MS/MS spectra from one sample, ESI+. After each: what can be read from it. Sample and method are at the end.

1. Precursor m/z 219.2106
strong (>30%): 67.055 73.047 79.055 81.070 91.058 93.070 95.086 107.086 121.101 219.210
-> Ion formula C16H27+; adduct and structure open. (p = 1.00). Elutes at 0.2 min.
Peaks:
- 219.210: C16H27+ (precursor)
- 121.101: C9H13+ (loss of C7H14)
- 107.086: C8H11+ (loss of C8H16)
- 95.086: C7H11+ (loss of C9H16)
- 93.070: C7H9+ (loss of C9H18)
- 81.070: C6H9+ (loss of C10H18)
- 79.055: C6H7+ (loss of C10H20)
- 67.055: C5H7+ (loss of C11H20)

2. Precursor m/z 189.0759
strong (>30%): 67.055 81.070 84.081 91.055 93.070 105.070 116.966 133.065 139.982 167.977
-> Fragments with one fitting formula: 84.081 C5H10N+, 81.070 C6H9+, 67.055 C5H7+. Possible markers: 84.081 (lysine or pipecolate immonium). No formula scored well. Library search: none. Elutes at 1.4 min.

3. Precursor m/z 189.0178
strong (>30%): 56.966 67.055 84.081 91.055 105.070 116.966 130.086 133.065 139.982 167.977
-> No formula scored well. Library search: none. Elutes at 1.4 min.

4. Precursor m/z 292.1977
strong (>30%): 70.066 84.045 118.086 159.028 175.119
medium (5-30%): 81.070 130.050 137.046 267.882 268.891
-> Fragments with one fitting formula: 118.086 C5H12NO2+, 84.045 C4H6NO+, 81.070 C6H9+, 70.066 C4H8N+. Possible markers: 84.045 (glutamate or glutamine fragment), 70.066 (proline immonium). No formula scored well. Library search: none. Elutes at 1.6 min.

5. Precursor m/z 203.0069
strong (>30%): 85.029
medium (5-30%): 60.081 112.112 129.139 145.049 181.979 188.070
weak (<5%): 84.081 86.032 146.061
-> No formula scored well. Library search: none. Elutes at 1.9 min.

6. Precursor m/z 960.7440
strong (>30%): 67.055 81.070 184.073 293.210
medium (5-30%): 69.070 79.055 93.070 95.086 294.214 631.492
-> Fragments with one fitting formula: 95.086 C7H11+, 93.070 C7H9+, 81.070 C6H9+, 79.055 C6H7+, 69.070 C5H9+, 67.055 C5H7+. No formula scored well. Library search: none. Elutes at 4.2 min.

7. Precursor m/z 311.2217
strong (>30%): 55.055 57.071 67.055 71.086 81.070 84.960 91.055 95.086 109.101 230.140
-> Fragments with one fitting formula: 109.101 C8H13+, 95.086 C7H11+, 91.055 C7H7+, 81.070 C6H9+, 71.086 C5H11+, 67.055 C5H7+, 57.071 C4H9+, 55.055 C4H7+. Possible markers: 91.055 (benzyl or tropylium). No formula scored well. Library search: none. Elutes at 5.9 min.

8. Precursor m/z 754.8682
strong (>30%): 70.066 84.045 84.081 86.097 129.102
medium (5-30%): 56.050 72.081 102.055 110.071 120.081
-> Fragments with one fitting formula: 120.081 C8H10N+, 110.071 C5H8N3+, 102.055 C4H8NO2+, 86.097 C5H12N+, 84.081 C5H10N+, 84.045 C4H6NO+, 72.081 C4H10N+, 70.066 C4H8N+, 56.050 C3H6N+. Possible markers: 120.081 (phenylalanine immonium), 110.071 (histidine immonium), 84.081 (lysine or pipecolate immonium). No formula scored well. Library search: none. Elutes at 6.0 min.

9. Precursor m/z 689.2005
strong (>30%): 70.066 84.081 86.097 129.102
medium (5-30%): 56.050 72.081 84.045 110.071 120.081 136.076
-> Fragments with one fitting formula: 120.081 C8H10N+, 110.071 C5H8N3+, 86.097 C5H12N+, 84.081 C5H10N+, 84.045 C4H6NO+, 72.081 C4H10N+, 70.066 C4H8N+, 56.050 C3H6N+. Possible markers: 120.081 (phenylalanine immonium), 84.081 (lysine or pipecolate immonium), 84.045 (glutamate or glutamine fragment). No formula scored well. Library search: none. Elutes at 6.1 min.

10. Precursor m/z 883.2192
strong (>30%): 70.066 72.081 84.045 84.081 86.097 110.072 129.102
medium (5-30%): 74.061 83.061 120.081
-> Fragments with one fitting formula: 120.081 C8H10N+, 110.072 C5H8N3+, 86.097 C5H12N+, 84.081 C5H10N+, 84.045 C4H6NO+, 83.061 C4H7N2+, 74.061 C3H8NO+, 72.081 C4H10N+, 70.066 C4H8N+. Possible markers: 120.081 (phenylalanine immonium), 110.072 (histidine immonium), 84.081 (lysine or pipecolate immonium). No formula scored well. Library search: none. Elutes at 6.1 min.

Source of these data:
Organism: Mus musculus
MS platform: Q Exactive
Study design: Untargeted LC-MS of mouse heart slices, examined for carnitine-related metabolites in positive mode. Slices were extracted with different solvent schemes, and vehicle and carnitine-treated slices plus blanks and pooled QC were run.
Run details: material: heart slices; latitude and longitude as deposited: 35.19 N, 97.44 W; treatment: carnitine; method: C8 column, positive mode, Q Exactive; extract: methanol-water (1:1)
Data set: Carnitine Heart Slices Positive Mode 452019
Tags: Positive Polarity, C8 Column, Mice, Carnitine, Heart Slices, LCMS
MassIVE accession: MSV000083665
